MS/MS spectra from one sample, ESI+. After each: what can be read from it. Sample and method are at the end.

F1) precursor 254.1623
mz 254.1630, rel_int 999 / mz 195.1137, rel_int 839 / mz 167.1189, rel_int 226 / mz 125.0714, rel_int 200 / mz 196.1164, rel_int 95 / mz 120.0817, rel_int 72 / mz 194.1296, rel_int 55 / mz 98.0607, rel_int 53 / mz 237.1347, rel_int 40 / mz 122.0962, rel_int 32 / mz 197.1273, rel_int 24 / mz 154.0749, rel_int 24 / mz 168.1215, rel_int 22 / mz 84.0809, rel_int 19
Tentatively Verpacamide A, NC(N)=NCCCC1NC(=O)C2CCCN2C1=O or a related isomer (C11H19N5O2, [M+H]+). Class: Carboxylic acids and derivatives. Estimated probability 0.67. It comes off at 0.6 min.
Candidates for C11H19N5O2 [M+H]+, with the chance of each: Verpacamide A, NC(N)=NCCCC1NC(=O)C2CCCN2C1=O (0.67) | other (0.33)
Assigned peaks: 254.1630 = C11H20N5O2+ (precursor) | 237.1347 = C11H17N4O2+ (NH3 lost) | 195.1137 = C10H15N2O2+ (CH5N3 lost) | 194.1296 = C10H16N3O+ (CH4N2O lost) | 167.1189 = C9H15N2O+ (C2H5N3O lost) | 125.0714 = C6H9N2O+ (C5H11N3O lost) | 120.0817 = C8H10N+ (C3H10N4O2 lost) | 98.0607 = C5H8NO+ (C6H12N4O lost)

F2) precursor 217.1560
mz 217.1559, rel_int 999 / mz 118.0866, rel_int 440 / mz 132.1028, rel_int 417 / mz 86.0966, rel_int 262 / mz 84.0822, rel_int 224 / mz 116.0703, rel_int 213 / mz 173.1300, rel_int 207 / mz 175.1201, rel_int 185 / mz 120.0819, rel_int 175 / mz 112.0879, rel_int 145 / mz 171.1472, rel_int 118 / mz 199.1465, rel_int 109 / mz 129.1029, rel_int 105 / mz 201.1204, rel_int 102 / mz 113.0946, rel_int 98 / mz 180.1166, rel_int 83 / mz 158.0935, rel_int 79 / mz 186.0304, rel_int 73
Ion formula probably C10H21N2O3+. Class: Carboxylic acids and derivatives. Estimated probability 0.57. It comes off at 0.6 min.
Assigned peaks: 217.1559 = C10H21N2O3+ (precursor) | 132.1028 = C6H14NO2+ (C4H7NO lost) | 129.1029 = C6H13N2O+ (C4H8O2 lost) | 120.0819 = C8H10N+ (C2H11NO3 lost) | 118.0866 = C5H12NO2+ (C5H9NO lost) | 116.0703 = C5H10NO2+ (C5H11NO lost) | 86.0966 = C5H12N+ (C5H9NO3 lost)

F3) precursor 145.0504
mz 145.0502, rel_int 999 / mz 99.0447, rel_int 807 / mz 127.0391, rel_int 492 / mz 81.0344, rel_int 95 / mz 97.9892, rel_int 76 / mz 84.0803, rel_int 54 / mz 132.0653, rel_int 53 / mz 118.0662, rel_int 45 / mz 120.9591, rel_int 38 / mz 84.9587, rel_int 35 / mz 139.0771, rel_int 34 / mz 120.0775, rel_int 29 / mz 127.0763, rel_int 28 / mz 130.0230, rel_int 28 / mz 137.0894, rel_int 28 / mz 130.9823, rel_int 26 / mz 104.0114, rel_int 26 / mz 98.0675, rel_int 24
Composition C6H9O4+; not identified further. This scan alone may not settle the call. Estimated probability 0.97. It comes off at 0.6 min.
Assigned peaks: 145.0502 = C6H9O4+ (precursor) | 127.0391 = C6H7O3+ (H2O lost) | 99.0447 = C5H7O2+ (CH2O2 lost) | 81.0344 = C5H5O+ (CH2O2 + H2O lost)

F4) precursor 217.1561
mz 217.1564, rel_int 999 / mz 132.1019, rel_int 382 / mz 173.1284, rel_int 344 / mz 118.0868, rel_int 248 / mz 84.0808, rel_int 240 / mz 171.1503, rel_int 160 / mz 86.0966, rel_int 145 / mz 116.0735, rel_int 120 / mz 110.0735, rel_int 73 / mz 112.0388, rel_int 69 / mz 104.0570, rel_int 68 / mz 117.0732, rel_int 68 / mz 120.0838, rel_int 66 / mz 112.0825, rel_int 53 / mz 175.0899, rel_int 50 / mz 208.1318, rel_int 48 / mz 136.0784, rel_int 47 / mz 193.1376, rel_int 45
Ion C10H21N2O3+, likely [M+H]+ of C10H20N2O3; structure open. Class: Carboxylic acids and derivatives. Estimated probability 0.81. It comes off at 0.6 min.
Assigned peaks: 217.1564 = C10H21N2O3+ (precursor) | 173.1284 = C8H17N2O2+ (C2H4O lost) | 171.1503 = C9H19N2O+ (CH2O2 lost) | 132.1019 = C6H14NO2+ (C4H7NO lost) | 118.0868 = C5H12NO2+ (C5H9NO lost) | 112.0388 = C5H6NO2+ (C5H15NO lost) | 86.0966 = C5H12N+ (C5H9NO3 lost) | 84.0808 = C5H10N+ (C5H11NO3 lost)

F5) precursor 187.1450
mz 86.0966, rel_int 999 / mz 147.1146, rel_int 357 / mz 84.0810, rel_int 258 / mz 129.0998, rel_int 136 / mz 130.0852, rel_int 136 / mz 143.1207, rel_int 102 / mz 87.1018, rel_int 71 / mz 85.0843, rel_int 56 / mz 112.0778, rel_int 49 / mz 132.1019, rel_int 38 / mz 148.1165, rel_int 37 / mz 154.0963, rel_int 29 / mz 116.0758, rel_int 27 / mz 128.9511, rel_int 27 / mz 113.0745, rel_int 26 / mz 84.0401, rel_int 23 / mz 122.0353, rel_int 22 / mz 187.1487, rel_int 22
Ion C9H19N2O2+, likely [M+H]+ of C9H18N2O2; structure open. This scan alone may not settle the call. Estimated probability 0.76. It comes off at 0.6 min.
Assigned peaks: 86.0966 = C5H12N+ (C4H7NO2 lost) | 84.0810 = C5H10N+ (C4H9NO2 lost)

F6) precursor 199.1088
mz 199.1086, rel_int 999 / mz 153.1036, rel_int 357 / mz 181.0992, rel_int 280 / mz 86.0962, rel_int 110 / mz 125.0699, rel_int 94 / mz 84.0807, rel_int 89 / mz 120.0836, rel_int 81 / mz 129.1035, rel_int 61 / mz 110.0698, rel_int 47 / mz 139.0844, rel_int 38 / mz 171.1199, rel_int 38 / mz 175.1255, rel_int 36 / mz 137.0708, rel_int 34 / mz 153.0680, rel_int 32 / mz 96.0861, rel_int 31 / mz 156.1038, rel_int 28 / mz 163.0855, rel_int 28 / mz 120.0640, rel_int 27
Ion formula probably C9H15N2O3+. It comes off at 0.6 min.

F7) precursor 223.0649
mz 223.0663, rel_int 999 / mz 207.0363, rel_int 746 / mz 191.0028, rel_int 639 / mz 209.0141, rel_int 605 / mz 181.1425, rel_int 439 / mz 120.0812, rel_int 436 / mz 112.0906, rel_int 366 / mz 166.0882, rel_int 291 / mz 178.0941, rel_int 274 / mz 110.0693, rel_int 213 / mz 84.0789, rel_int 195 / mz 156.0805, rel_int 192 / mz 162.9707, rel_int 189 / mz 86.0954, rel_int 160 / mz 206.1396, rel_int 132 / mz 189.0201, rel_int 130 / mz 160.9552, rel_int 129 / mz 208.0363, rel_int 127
Fragments with one fitting formula: 156.0805 C11H10N+, 120.0812 C8H10N+. It comes off at 0.6 min.

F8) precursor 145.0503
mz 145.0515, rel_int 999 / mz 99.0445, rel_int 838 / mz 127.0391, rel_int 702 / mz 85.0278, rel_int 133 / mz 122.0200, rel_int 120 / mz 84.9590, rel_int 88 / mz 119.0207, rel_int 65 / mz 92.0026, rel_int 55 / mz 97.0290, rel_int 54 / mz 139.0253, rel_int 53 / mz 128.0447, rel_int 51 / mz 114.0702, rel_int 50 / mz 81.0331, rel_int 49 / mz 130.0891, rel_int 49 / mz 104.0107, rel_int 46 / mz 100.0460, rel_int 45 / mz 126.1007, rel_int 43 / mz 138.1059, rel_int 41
Mass differences fit H2O to 127.0391, CH2O2 to 99.0445. Ranked ion formulas (unconfirmed): C6H9O4+ (46% of fragment height). Top candidate: [M+H]+ of C6H8O4. Under C6H9O4+: assigned ions: 127.0391 C6H7O3+, 99.0445 C5H7O2+, 97.0290 C5H5O2+, 85.0278 C4H5O2+, 81.0331 C5H5O+. It comes off at 0.6 min.

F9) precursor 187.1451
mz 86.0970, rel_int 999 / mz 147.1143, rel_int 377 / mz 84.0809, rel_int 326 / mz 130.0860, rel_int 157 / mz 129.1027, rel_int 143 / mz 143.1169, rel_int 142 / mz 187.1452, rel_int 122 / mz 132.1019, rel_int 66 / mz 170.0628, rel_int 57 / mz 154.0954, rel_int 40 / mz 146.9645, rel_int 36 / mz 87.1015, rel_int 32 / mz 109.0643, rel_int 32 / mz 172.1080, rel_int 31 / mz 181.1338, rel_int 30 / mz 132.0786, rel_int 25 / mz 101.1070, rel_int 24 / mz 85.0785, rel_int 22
Ion C9H19N2O2+, likely [M+H]+ of C9H18N2O2; structure open. Estimated probability 0.78. It comes off at 0.6 min.
Assigned peaks: 187.1452 = C9H19N2O2+ (precursor) | 132.1019 = C6H14NO2+ (C3H5N lost) | 130.0860 = C6H12NO2+ (C3H7N lost) | 129.1027 = C6H13N2O+ (C3H6O lost) | 86.0970 = C5H12N+ (C4H7NO2 lost) | 84.0809 = C5H10N+ (C4H9NO2 lost)

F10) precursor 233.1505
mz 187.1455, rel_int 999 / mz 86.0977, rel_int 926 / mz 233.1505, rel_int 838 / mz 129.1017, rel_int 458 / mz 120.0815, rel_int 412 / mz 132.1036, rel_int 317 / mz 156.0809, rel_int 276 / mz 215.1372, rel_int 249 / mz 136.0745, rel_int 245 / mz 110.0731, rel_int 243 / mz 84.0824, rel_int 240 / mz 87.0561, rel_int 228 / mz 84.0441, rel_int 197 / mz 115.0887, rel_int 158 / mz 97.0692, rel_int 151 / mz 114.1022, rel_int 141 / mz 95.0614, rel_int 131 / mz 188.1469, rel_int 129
Ion C10H21N2O4+, likely [M+H]+ of C10H20N2O4; structure open. It comes off at 0.6 min.

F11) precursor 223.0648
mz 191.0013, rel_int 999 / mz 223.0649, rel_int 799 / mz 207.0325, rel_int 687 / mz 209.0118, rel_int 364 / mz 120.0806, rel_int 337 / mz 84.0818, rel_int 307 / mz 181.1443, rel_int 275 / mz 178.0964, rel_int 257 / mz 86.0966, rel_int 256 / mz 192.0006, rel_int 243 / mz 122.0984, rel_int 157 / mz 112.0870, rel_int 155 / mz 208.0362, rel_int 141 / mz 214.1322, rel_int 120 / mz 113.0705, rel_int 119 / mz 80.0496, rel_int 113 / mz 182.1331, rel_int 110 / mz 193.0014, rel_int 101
Fragments with one fitting formula: 120.0806 C8H10N+, 84.0818 C5H10N+, 80.0496 C5H6N+. It comes off at 0.7 min.

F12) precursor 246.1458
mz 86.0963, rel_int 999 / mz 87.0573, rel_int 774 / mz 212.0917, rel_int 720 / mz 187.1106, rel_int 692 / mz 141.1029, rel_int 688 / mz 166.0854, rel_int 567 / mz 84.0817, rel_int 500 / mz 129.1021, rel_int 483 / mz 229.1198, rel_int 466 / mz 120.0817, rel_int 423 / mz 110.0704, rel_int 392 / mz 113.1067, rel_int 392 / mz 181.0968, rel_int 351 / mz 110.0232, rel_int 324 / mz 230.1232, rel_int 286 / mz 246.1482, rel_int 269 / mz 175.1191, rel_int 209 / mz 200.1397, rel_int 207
Ion C10H20N3O4+, likely [M+H]+ of C10H19N3O4; structure open. It comes off at 0.7 min.

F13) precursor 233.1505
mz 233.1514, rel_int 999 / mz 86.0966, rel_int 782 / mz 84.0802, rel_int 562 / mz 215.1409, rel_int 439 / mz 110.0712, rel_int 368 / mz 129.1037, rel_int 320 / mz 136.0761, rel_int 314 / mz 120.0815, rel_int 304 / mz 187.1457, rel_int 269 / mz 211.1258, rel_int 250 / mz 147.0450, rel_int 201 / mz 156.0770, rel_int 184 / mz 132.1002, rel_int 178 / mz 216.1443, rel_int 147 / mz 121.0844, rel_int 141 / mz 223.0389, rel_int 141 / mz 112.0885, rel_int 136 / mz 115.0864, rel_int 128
Ion C10H21N2O4+, likely [M+H]+ of C10H20N2O4; structure open. It comes off at 0.7 min.

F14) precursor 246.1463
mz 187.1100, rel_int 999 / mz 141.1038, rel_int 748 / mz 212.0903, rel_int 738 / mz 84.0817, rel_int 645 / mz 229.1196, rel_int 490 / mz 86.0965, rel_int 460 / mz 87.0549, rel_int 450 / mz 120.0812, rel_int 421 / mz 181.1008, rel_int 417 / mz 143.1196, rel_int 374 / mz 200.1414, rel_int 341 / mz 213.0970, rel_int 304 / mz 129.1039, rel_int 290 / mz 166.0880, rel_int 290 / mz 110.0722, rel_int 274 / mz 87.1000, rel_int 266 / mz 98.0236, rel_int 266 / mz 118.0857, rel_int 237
Composition C10H20N3O4+; not identified further. This scan alone may not settle the call. Some main peaks are unassigned, so the spectrum may be mixed. It comes off at 0.7 min.

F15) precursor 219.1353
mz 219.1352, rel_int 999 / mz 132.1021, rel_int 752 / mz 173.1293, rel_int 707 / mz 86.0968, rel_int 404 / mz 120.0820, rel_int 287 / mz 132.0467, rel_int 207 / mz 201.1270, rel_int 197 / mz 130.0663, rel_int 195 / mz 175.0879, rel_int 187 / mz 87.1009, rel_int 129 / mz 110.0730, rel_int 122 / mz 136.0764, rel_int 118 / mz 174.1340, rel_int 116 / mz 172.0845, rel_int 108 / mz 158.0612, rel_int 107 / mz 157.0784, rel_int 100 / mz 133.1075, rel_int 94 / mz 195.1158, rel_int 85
Tentatively Serylleucine, CC(C)CC(NC(=O)C(N)CO)C(=O)O or a related isomer (C9H18N2O4, [M+H]+). Class: Carboxylic acids and derivatives. Estimated probability 0.55. It comes off at 0.7 min.
Candidates for C9H18N2O4 [M+H]+, with the chance of each: Serylleucine, CC(C)CC(NC(=O)C(N)CO)C(=O)O (0.55) | Ser-Ile, CCC(C)C(NC(=O)C(N)CO)C(=O)O (0.07) | other (0.38)
Assigned peaks: 219.1352 = C9H19N2O4+ (precursor) | 173.1293 = C8H17N2O2+ (CH2O2 lost) | 136.0764 = C8H10NO+ (CH9NO3 lost) | 132.1021 = C6H14NO2+ (C3H5NO2 lost) | 130.0663 = C9H8N+ (H11NO4 lost) | 120.0820 = C8H10N+ (CH9NO4 lost) | 86.0968 = C5H12N+ (C4H7NO4 lost)

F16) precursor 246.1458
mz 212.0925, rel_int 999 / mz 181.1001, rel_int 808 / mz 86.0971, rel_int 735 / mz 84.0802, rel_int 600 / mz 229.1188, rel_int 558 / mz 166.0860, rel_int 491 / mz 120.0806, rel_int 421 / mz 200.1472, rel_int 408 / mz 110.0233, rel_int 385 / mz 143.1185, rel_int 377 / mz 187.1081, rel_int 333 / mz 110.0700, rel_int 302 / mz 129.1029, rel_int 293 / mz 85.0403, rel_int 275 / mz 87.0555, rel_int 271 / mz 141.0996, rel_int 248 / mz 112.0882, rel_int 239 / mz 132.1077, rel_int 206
Ion C10H20N3O4+, likely [M+H]+ of C10H19N3O4; structure open. Class: Carboxylic acids and derivatives. Estimated probability 0.73. It comes off at 0.7 min.
Assigned peaks: 229.1188 = C10H17N2O4+ (NH3 lost) | 187.1081 = C8H15N2O3+ (C2H5NO lost) | 166.0860 = C9H12NO2+ (CH8N2O2 lost) | 143.1185 = C7H15N2O+ (C3H5NO3 lost) | 129.1029 = C6H13N2O+ (C4H7NO3 lost) | 120.0806 = C8H10N+ (C2H10N2O4 lost) | 110.0233 = C5H4NO2+ (C5H16N2O2 lost) | 87.0555 = C3H7N2O+ (C7H13NO3 lost) | 86.0971 = C5H12N+ (C5H8N2O4 lost) | 85.0403 = C3H5N2O+ (C7H15NO3 lost) | 84.0802 = C5H10N+ (C5H10N2O4 lost)

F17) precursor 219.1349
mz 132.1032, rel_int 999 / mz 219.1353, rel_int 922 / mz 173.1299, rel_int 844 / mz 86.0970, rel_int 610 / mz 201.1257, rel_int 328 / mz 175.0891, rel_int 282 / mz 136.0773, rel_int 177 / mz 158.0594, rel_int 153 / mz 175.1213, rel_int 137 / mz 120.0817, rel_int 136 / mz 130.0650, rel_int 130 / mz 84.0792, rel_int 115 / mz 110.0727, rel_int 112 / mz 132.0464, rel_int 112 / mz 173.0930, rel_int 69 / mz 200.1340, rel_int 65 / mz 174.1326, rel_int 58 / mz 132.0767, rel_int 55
Composition C9H19N2O4+; not identified further. This scan alone may not settle the call. It comes off at 0.7 min.

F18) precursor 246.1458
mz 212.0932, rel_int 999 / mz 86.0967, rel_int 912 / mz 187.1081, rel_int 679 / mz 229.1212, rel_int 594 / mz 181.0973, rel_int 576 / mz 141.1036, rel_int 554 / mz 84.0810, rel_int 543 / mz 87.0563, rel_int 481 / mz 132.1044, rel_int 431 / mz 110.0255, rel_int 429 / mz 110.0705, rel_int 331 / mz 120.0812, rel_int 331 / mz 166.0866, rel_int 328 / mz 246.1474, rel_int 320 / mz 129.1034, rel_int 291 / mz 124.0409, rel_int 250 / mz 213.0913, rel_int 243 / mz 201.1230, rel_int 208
Ion C10H20N3O4+, likely [M+H]+ of C10H19N3O4; structure open. Class: Carboxylic acids and derivatives. Estimated probability 0.79. It comes off at 0.7 min.
Candidates for C10H19N3O4 [M+H]+, with the chance of each: Asparaginyl-Isoleucine, CCC(C)C(NC(=O)C(N)CC(N)=O)C(=O)O (0.14) | Asn-Leu, CC(C)CC(NC(=O)C(N)CC(N)=O)C(=O)O (0.06) | other (0.80)
Assigned peaks: 246.1474 = C10H20N3O4+ (precursor) | 201.1230 = C9H17N2O3+ (CH3NO lost) | 187.1081 = C8H15N2O3+ (C2H5NO lost) | 181.0973 = C9H13N2O2+ (CH7NO2 lost) | 166.0866 = C9H12NO2+ (CH8N2O2 lost) | 129.1034 = C6H13N2O+ (C4H7NO3 lost) | 120.0812 = C8H10N+ (C2H10N2O4 lost) | 110.0705 = C5H8N3+ (C5H12O4 lost) | 87.0563 = C3H7N2O+ (C7H13NO3 lost) | 86.0967 = C5H12N+ (C5H8N2O4 lost) | 84.0810 = C5H10N+ (C5H10N2O4 lost)

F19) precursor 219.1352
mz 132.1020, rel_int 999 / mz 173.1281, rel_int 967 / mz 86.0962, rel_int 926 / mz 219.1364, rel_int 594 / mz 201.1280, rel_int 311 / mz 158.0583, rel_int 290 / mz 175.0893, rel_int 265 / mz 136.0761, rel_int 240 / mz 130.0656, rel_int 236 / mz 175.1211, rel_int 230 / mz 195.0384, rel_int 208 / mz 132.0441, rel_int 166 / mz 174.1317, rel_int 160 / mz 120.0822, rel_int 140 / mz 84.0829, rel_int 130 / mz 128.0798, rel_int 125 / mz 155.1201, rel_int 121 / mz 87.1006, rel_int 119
Mass differences fit CH2O2 + H2O to 155.1201. Ranked ion formulas (unconfirmed): C9H19N2O4+ (49% of fragment height). Top candidate: [M+H]+ of C9H18N2O4. Under C9H19N2O4+: fragment formulas: 173.1281 C8H17N2O2+, 136.0761 C8H10NO+, 132.1020 C6H14NO2+, 130.0656 C9H8N+, 86.0962 C5H12N+. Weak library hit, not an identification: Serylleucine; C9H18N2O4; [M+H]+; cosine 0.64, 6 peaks. It comes off at 0.7 min.

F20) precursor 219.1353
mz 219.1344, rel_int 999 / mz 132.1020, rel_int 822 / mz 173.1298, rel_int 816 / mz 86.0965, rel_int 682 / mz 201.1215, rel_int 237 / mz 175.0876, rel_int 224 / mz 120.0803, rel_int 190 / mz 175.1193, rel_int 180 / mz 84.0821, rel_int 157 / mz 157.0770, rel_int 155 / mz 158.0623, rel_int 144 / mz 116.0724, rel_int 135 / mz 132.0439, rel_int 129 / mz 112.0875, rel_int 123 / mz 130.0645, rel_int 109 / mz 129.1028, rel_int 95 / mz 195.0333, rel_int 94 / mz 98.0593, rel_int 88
Tentatively Serylleucine, CC(C)CC(NC(=O)C(N)CO)C(=O)O or a related isomer (C9H18N2O4, [M+H]+). Class: Carboxylic acids and derivatives. Estimated probability 0.55. It comes off at 0.7 min.
Candidates for C9H18N2O4 [M+H]+, with the chance of each: Serylleucine, CC(C)CC(NC(=O)C(N)CO)C(=O)O (0.55) | Ser-Ile, CCC(C)C(NC(=O)C(N)CO)C(=O)O (0.07) | other (0.38)
Assigned peaks: 219.1344 = C9H19N2O4+ (precursor) | 173.1298 = C8H17N2O2+ (CH2O2 lost) | 132.1020 = C6H14NO2+ (C3H5NO2 lost) | 130.0645 = C9H8N+ (H11NO4 lost) | 129.1028 = C6H13N2O+ (C3H6O3 lost) | 120.0803 = C8H10N+ (CH9NO4 lost) | 98.0593 = C5H8NO+ (C4H11NO3 lost) | 86.0965 = C5H12N+ (C4H7NO4 lost)

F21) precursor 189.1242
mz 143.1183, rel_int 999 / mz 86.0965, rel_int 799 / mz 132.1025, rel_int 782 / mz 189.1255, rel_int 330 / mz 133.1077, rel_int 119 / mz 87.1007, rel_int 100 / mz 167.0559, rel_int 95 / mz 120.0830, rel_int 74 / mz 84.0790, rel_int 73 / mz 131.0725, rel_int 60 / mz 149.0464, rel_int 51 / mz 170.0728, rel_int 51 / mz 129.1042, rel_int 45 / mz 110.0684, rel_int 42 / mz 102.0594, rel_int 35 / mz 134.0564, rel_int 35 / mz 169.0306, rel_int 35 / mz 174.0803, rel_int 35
Tentatively Gly-Leu, CC(C)CC(NC(=O)CN)C(=O)O or a related isomer (C8H16N2O3, [M+H]+). Class: Carboxylic acids and derivatives. This scan alone may not settle the call. Estimated probability 0.54. It comes off at 0.7 min.
Candidates for C8H16N2O3 [M+H]+, with the chance of each: Gly-Leu, CC(C)CC(NC(=O)CN)C(=O)O (0.54) | Gly-Ile, CCC(C)C(NC(=O)CN)C(=O)O (0.11) | H-Gly-NLE-OH, CCCCC(NC(=O)CN)C(=O)O (0.03) | other (0.32)
Assigned peaks: 189.1255 = C8H17N2O3+ (precursor) | 143.1183 = C7H15N2O+ (CH2O2 lost) | 132.1025 = C6H14NO2+ (C2H3NO lost) | 86.0965 = C5H12N+ (C3H5NO3 lost)

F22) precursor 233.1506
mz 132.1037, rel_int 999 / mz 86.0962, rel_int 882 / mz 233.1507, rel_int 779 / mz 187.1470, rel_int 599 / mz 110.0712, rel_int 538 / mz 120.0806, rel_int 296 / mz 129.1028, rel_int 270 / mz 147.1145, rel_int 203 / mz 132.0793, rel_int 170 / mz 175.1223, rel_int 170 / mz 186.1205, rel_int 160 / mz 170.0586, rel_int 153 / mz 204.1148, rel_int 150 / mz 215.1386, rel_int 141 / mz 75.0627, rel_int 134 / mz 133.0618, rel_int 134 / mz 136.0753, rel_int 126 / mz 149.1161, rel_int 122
Ion C10H21N2O4+, likely [M+H]+ of C10H20N2O4; structure open. It comes off at 0.7 min.

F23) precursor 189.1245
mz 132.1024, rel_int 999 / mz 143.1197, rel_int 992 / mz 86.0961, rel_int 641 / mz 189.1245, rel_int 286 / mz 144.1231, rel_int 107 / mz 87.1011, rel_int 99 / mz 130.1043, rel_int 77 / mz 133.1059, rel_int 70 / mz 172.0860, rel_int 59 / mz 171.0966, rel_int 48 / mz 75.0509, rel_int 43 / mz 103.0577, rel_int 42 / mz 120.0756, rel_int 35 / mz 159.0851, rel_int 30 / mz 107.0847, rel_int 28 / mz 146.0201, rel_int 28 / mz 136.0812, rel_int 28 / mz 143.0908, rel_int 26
Tentatively Gly-Leu, CC(C)CC(NC(=O)CN)C(=O)O or a related isomer (C8H16N2O3, [M+H]+). Class: Carboxylic acids and derivatives. This scan alone may not settle the call. Estimated probability 0.55. It comes off at 0.7 min.
Candidates for C8H16N2O3 [M+H]+, with the chance of each: Gly-Leu, CC(C)CC(NC(=O)CN)C(=O)O (0.55) | Gly-Ile, CCC(C)C(NC(=O)CN)C(=O)O (0.06) | other (0.39)
Assigned peaks: 189.1245 = C8H17N2O3+ (precursor) | 132.1024 = C6H14NO2+ (C2H3NO lost) | 86.0961 = C5H12N+ (C3H5NO3 lost)

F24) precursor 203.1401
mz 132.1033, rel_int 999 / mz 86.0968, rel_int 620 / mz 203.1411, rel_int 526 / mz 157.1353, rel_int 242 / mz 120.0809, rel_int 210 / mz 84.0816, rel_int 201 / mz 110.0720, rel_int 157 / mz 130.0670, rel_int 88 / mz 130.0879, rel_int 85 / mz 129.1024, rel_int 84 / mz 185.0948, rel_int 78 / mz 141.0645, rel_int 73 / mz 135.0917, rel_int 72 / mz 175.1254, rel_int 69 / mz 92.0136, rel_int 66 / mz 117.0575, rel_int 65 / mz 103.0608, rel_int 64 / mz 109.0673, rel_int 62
Mass differences fit CH2O2 to 157.1353. Fragments with one fitting formula: 135.0917 C8H11N2+, 86.0968 C5H12N+, 84.0816 C5H10N+. It comes off at 0.7 min.

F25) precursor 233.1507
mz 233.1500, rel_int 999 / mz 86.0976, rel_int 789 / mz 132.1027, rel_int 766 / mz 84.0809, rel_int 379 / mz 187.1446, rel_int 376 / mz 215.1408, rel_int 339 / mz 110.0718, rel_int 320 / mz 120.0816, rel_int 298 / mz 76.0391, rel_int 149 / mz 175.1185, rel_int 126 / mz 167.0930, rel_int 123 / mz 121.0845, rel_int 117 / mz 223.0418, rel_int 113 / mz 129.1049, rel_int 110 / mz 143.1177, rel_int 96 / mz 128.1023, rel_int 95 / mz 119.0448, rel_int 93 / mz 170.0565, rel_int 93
Ion C10H21N2O4+, likely [M+H]+ of C10H20N2O4; structure open. Class: Carboxylic acids and derivatives. Estimated probability 0.82. It comes off at 0.7 min.
Assigned peaks: 233.1500 = C10H21N2O4+ (precursor) | 187.1446 = C9H19N2O2+ (CH2O2 lost) | 143.1177 = C7H15N2O+ (C3H6O3 lost) | 132.1027 = C6H14NO2+ (C4H7NO2 lost) | 120.0816 = C8H10N+ (C2H11NO4 lost) | 119.0448 = C3H7N2O3+ (C7H14O lost) | 86.0976 = C5H12N+ (C5H9NO4 lost) | 84.0809 = C5H10N+ (C5H11NO4 lost) | 76.0391 = C2H6NO2+ (C8H15NO2 lost)

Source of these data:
Sample origin: Paraeggerthella hongkongensis
Acquired on: maXis
Preparation in this study: Anaerobic culture 72 h at 37 C in ISP2 with 1% arginine; untargeted LC-MS on a maXis QTOF.
Time: 72 h
Medium: ISP2 with 1% arginine
Strain: RC22A
Setting: anaerobic, 37 C
Method: maXis
Dataset: UCSF E lenta cultures of 30 isolates
MassIVE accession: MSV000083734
